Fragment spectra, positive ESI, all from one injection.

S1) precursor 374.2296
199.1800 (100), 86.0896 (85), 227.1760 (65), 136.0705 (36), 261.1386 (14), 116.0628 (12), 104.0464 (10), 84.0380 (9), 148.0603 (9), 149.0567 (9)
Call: Ion C17H32N3O6+, likely [M+H]+ of C17H31N3O6; structure open. Estimated probability 0.88. tR 1.4 min.
Fragment ions: 116.0628 C9H8+•; 136.0705 C3H10N3O3+; 148.0603 C5H10NO4+; 199.1800 C11H23N2O+; 227.1760 C12H23N2O2+
Structure candidates for C17H31N3O6 [M+H]+, most likely first: Leu-Leu-Glu, CC(C)CC(N)C(=O)NC(CC(C)C)C(=O)NC(CCC(=O)O)C(=O)O, p=0.11; Ile-Leu-Glu, CCC(C)C(N)C(=O)NC(CC(C)C)C(=O)NC(CCC(=O)O)C(=O)O, p=0.08; Leu-Ile-Glu, CCC(C)C(NC(=O)C(N)CC(C)C)C(=O)NC(CCC(=O)O)C(=O)O, p=0.04; Ile-Ile-Glu, CCC(C)C(N)C(=O)NC(C(=O)NC(CCC(=O)O)C(=O)O)C(C)CC, p=0.04; not listed, p=0.73

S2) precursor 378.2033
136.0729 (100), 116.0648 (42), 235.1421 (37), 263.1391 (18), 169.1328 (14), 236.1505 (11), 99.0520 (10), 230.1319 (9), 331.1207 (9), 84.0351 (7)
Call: Tentatively Tyr-Val-Pro, CC(C)C(NC(=O)C(N)Cc1ccc(O)cc1)C(=O)N1CCCC1C(=O)O or a related isomer (C19H27N3O5, [M+H]+). Likely class: Carboxylic acids and derivatives. This scan alone may not settle the call. Estimated probability 0.61. tR 1.5 min.
Fragment ions: 169.1328 C9H17N2O+; 235.1421 C13H19N2O2+; 236.1505 C13H20N2O2+•; 263.1391 C14H19N2O3+
Structure candidates for C19H27N3O5 [M+H]+, most likely first: Tyr-Val-Pro, CC(C)C(NC(=O)C(N)Cc1ccc(O)cc1)C(=O)N1CCCC1C(=O)O, p=0.61; Val-Tyr-Pro, CC(C)C(N)C(=O)NC(Cc1ccc(O)cc1)C(=O)N1CCCC1C(=O)O, p=0.05; not listed, p=0.34

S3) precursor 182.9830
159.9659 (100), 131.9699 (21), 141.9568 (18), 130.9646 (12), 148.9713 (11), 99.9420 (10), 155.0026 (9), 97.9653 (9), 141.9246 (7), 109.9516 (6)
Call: Likely inorganic or metal-containing ion. This scan alone may not settle the call. Estimated probability 0.78. tR 1.5 min.

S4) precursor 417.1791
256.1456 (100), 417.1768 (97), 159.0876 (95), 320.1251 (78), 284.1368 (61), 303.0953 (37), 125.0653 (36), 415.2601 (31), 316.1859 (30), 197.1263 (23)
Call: [M+H]+ of C20H24N4O6; probably O=C(O)CC(NC(=O)C(Cc1c[nH]c2ccccc12)NC(=O)C1CCCN1)C(=O)O or a near isomer. Estimated probability 0.77. tR 1.5 min.
Fragment ions: 159.0876 C5H11N4O2+; 197.1263 C10H17N2O2+; 284.1368 C16H18N3O2+; 303.0953 C15H15N2O5+; 417.1768 C20H25N4O6+ precursor
Structure candidates for C20H24N4O6 [M+H]+, most likely first: O=C(O)CC(NC(=O)C(Cc1c[nH]c2ccccc12)NC(=O)C1CCCN1)C(=O)O, p=0.77; not listed, p=0.23

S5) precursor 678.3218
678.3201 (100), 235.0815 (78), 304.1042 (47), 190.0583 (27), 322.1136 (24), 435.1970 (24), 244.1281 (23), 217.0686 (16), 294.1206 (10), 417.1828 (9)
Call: Best ion formula, uncertain: C29H44N9O10+. Estimated probability 0.84. tR 1.5 min.

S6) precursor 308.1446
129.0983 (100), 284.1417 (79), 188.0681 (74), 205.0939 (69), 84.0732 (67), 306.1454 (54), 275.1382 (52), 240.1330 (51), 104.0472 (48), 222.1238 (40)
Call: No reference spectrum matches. Formula: undetermined. tR 1.5 min.

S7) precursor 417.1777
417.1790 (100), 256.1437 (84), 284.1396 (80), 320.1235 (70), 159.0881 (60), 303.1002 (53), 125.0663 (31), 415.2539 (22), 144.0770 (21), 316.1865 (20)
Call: [M+H]+ of C20H24N4O6; probably O=C(O)CC(NC(=O)C(Cc1c[nH]c2ccccc12)NC(=O)C1CCCN1)C(=O)O or a near isomer. Estimated probability 0.77. tR 1.5 min.
Fragment ions: 144.0770 C5H10N3O2+; 159.0881 C5H11N4O2+; 256.1437 C15H18N3O+; 284.1396 C16H18N3O2+; 303.1002 C18H13N3O2+•; 316.1865 C17H24N4O2+•; 320.1235 C15H18N3O5+ (loss of C5H7NO); 417.1790 C20H25N4O6+ precursor
Structure candidates for C20H24N4O6 [M+H]+, most likely first: O=C(O)CC(NC(=O)C(Cc1c[nH]c2ccccc12)NC(=O)C1CCCN1)C(=O)O, p=0.77; not listed, p=0.23

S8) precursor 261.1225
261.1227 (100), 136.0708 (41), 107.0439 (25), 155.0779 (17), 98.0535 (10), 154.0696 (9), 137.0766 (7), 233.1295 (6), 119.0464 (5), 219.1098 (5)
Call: Composition C14H17N2O3+; not identified further. This scan alone may not settle the call. tR 1.5 min.

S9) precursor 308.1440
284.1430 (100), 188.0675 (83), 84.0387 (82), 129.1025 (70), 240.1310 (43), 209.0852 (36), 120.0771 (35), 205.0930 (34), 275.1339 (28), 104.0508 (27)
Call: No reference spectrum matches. Formula: undetermined. By mass alone: 129.1025 C6H13N2O+. tR 1.5 min.

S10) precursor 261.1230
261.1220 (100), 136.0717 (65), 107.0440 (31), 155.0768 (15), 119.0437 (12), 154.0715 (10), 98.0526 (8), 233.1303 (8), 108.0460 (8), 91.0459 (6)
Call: Best ion formula, uncertain: C14H17N2O3+. This scan alone may not settle the call. tR 1.5 min.

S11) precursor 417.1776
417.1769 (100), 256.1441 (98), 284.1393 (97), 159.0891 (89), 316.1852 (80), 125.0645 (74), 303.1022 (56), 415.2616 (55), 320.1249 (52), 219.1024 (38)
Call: [M+H]+ of C20H24N4O6; probably O=C(O)CC(NC(=O)C(Cc1c[nH]c2ccccc12)NC(=O)C1CCCN1)C(=O)O or a near isomer. Estimated probability 0.74. tR 1.5 min.
Fragment ions: 219.1024 C13H15O3+; 256.1441 C15H18N3O+; 284.1393 C16H18N3O2+; 417.1769 C20H25N4O6+ precursor
Structure candidates for C20H24N4O6 [M+H]+, most likely first: O=C(O)CC(NC(=O)C(Cc1c[nH]c2ccccc12)NC(=O)C1CCCN1)C(=O)O, p=0.74; not listed, p=0.26

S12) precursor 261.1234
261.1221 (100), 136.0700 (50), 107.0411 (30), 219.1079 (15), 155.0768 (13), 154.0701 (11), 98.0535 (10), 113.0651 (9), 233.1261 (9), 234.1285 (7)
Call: Best ion formula, uncertain: C14H17N2O3+. This scan alone may not settle the call. Some main peaks are unassigned, so the spectrum may be mixed. tR 1.5 min.

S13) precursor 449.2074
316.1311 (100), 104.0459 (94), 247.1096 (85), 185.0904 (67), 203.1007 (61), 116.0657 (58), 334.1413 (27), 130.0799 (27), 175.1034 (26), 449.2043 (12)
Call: Tentatively CSCCC(NC(=O)C(NC(=O)C(N)C(C)O)C(C)O)C(=O)N1CCCC1C(=O)O or a related isomer (C18H32N4O7S, [M+H]+). Estimated probability 0.57. tR 1.6 min.
Fragment ions: 185.0904 C8H13N2O3+; 203.1007 C8H15N2O4+; 247.1096 C10H19N2O3S+; 316.1311 C13H22N3O4S+; 449.2043 C18H33N4O7S+ precursor
Structure candidates for C18H32N4O7S [M+H]+, most likely first: CSCCC(NC(=O)C(NC(=O)C(N)C(C)O)C(C)O)C(=O)N1CCCC1C(=O)O, p=0.57; not listed, p=0.43

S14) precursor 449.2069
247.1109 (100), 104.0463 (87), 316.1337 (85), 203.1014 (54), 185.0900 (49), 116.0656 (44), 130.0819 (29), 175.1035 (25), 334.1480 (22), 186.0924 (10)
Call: Tentatively CSCCC(NC(=O)C(NC(=O)C(N)C(C)O)C(C)O)C(=O)N1CCCC1C(=O)O or a related isomer (C18H32N4O7S, [M+H]+). Estimated probability 0.57. tR 1.6 min.
Fragment ions: 203.1014 C8H15N2O4+; 247.1109 C10H19N2O3S+; 334.1480 C12H22N4O7+•
Structure candidates for C18H32N4O7S [M+H]+, most likely first: CSCCC(NC(=O)C(NC(=O)C(N)C(C)O)C(C)O)C(=O)N1CCCC1C(=O)O, p=0.57; not listed, p=0.43

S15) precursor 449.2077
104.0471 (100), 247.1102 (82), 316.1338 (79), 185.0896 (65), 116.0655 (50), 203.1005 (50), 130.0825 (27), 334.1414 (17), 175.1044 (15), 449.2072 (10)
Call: Tentatively CSCCC(NC(=O)C(NC(=O)C(N)C(C)O)C(C)O)C(=O)N1CCCC1C(=O)O or a related isomer (C18H32N4O7S, [M+H]+). Likely class: Carboxylic acids and derivatives. Estimated probability 0.58. tR 1.6 min.
Fragment ions: 203.1005 C8H15N2O4+; 247.1102 C10H19N2O3S+; 449.2072 C18H33N4O7S+ precursor
Structure candidates for C18H32N4O7S [M+H]+, most likely first: CSCCC(NC(=O)C(NC(=O)C(N)C(C)O)C(C)O)C(=O)N1CCCC1C(=O)O, p=0.58; not listed, p=0.42

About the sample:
Study organism: Homo sapiens
Instrument: maXis
Study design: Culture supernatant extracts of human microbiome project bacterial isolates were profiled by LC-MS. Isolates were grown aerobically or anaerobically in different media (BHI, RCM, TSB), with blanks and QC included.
Strain: Neisseria sp. F0314
Method: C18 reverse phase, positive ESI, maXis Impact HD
Medium: tryptic soy broth
Extract: SPE, 100% methanol elution
Material: culture supernatant
Setting: aerobic
Data set: HMP cultures full set
Accession: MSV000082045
